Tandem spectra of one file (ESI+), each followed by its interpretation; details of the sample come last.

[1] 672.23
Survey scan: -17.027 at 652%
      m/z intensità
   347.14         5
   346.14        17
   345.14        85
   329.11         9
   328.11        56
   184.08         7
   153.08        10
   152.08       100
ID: C28H38N3O16+; most likely C14H17NO8 as [2M+NH4]+. No structure assigned. Class: Organooxygen compounds. This ion alone may not settle the call. Estimated probability 0.81. RT = 521 s Collision energy 20.

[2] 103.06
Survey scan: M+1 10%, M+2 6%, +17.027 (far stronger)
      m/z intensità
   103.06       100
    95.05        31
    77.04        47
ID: Tentative composition C5H11S+. Estimated probability 0.76. RT = 535 s Collision energy 20.
Structure candidates for C5H10S [M+H]+, most likely first: 2,3-dimethylthietane, CC1CSC1C: 6%; Cyclopentanethiol, SC1CCCC1: 4%; 2-methylbut-3-ene-1-thiol, C=CC(C)CS: 3%; none of these: 87%

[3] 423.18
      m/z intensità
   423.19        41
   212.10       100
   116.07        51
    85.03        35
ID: Tentative composition C14H35N2O8S2+. This ion alone may not settle the call. Estimated probability 0.88. RT = 540 s Collision energy 20.

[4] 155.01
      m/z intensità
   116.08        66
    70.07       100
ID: Tentative composition C5H8NaO2S+. This ion alone may not settle the call. RT = 549 s Collision energy 20.

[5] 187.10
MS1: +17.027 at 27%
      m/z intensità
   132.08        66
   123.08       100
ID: Composition C9H15O4+; not identified further. A better scan would help confirm this. RT = 586 s Collision energy 20.

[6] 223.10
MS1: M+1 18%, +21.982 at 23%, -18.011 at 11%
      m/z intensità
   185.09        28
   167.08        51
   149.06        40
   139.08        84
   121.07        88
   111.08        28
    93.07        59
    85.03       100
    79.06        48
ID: Tentative composition C9H17O6+. The selected precursor is its M+2 isotope peak. RT = 620 s Collision energy 20.

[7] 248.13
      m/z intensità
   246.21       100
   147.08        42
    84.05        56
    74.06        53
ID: Composition C9H18N3O5+; not identified further. A better scan would help confirm this. RT = 640 s Collision energy 20.

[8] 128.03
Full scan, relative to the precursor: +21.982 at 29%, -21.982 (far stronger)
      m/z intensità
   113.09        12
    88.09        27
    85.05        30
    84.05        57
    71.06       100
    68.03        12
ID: Tentative composition C5H6NO3+. A better scan would help confirm this. RT = 643 s Collision energy 20.

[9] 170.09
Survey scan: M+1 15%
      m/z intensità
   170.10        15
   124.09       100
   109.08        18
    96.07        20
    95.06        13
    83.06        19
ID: Composition C7H12N3O2+; not identified further. A better scan would help confirm this. RT = 649 s Collision energy 20.

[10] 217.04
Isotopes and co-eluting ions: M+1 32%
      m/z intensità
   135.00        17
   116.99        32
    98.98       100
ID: Reads as inorganic or metal-containing ion. Estimated probability 0.80. RT = 676 s Collision energy 20.

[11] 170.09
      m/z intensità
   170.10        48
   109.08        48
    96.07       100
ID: Composition C7H12N3O2+; not identified further. A better scan would help confirm this. RT = 860 s Collision energy 20.

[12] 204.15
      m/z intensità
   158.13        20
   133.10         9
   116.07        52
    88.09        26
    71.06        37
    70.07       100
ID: Tentative composition C8H19N4O2+. The selected precursor is its M+1 isotope peak. RT = 873 s Collision energy 20.

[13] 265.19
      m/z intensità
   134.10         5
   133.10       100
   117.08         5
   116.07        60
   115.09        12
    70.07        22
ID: Tentative composition C10H25N4O4+. A better scan would help confirm this. RT = 1000 s Collision energy 20.

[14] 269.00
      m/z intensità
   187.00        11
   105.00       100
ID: Likely salt cluster ion: C6H9O6Na4+. Estimated probability 0.97. RT = 1023 s Collision energy 20.

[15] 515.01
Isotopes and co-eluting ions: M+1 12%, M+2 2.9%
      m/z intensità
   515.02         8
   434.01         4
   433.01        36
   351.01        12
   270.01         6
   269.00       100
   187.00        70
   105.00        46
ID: Likely salt cluster ion: C12H18O12Na7+. A better scan would help confirm this. Estimated probability 0.89. RT = 1047 s Collision energy 20.

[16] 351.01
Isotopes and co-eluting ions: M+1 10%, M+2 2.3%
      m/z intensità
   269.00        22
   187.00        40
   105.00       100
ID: Likely salt cluster ion: C8H12O8Na5+. Estimated probability 0.97. RT = 1047 s Collision energy 20.

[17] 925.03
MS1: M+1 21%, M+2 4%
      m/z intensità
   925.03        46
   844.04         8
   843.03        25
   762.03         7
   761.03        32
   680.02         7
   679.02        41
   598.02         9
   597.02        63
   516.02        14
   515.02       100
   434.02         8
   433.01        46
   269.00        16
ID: Likely salt cluster ion: C22H33O22Na12+. Estimated probability 0.77. RT = 1047 s Collision energy 20.

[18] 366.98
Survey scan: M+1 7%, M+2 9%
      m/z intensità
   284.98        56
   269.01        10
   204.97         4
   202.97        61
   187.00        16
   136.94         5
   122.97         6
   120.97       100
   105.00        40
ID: Reads as inorganic or metal-containing ion. Estimated probability 0.80. RT = 1079 s Collision energy 20.

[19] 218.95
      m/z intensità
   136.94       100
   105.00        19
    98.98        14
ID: Reads as inorganic or metal-containing ion. A better scan would help confirm this. Estimated probability 0.74. RT = 1083 s Collision energy 20.

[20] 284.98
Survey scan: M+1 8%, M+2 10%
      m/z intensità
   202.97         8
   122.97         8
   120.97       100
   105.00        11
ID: Reads as inorganic or metal-containing ion. Estimated probability 0.80. RT = 1088 s Collision energy 20.

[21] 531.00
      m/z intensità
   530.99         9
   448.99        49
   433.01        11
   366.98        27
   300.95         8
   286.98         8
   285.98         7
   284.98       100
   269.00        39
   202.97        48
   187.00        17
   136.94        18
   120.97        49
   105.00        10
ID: Reads as inorganic or metal-containing ion. Estimated probability 0.80. RT = 1088 s Collision energy 20.

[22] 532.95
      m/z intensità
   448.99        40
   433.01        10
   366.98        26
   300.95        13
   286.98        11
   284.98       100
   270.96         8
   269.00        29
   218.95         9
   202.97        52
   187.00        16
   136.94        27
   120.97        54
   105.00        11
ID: Reads as inorganic or metal-containing ion. Estimated probability 0.80. RT = 1091 s Collision energy 20.

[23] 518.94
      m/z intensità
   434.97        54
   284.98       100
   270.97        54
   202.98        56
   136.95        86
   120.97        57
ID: Reads as inorganic or metal-containing ion. Estimated probability 0.80. RT = 1101 s Collision energy 20.

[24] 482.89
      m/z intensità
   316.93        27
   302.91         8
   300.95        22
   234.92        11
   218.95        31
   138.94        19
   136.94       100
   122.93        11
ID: Reads as inorganic or metal-containing ion. Estimated probability 0.80. RT = 1103 s Collision energy 20.

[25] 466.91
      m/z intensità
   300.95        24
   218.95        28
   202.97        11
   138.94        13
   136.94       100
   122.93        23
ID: Reads as inorganic or metal-containing ion. Estimated probability 0.80. RT = 1107 s Collision energy 20.

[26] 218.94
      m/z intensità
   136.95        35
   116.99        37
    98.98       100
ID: Reads as inorganic or metal-containing ion. A better scan would help confirm this. Estimated probability 0.77. RT = 1127 s Collision energy 20.

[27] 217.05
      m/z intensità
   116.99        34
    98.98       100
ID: Reads as inorganic or metal-containing ion. Estimated probability 0.80. RT = 1286 s Collision energy 20.

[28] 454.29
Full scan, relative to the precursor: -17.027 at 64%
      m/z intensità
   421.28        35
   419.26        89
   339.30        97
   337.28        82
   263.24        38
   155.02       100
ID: Tentative composition C21H45NO7P+. A better scan would help confirm this. RT = 1658 s Collision energy 20.

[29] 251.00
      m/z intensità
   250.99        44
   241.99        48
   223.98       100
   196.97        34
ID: Reads as inorganic or metal-containing ion. A better scan would help confirm this. Estimated probability 0.76. RT = 1857 s Collision energy 20.

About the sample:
Organism: Homo sapiens
Mass spectrometer: Bruker Impact II QqTOF
Sample metadata: clinical group: compensated NAFLD-related cirrhosis; material: serum; method: HILIC; SeQuant ZIC-pHILIC Column; Bruker Impact II QqTOF; chromatography: HILIC; SeQuant ZIC-pHILIC Column
Data set: Cirrhosis-related metabolomics study
Accession: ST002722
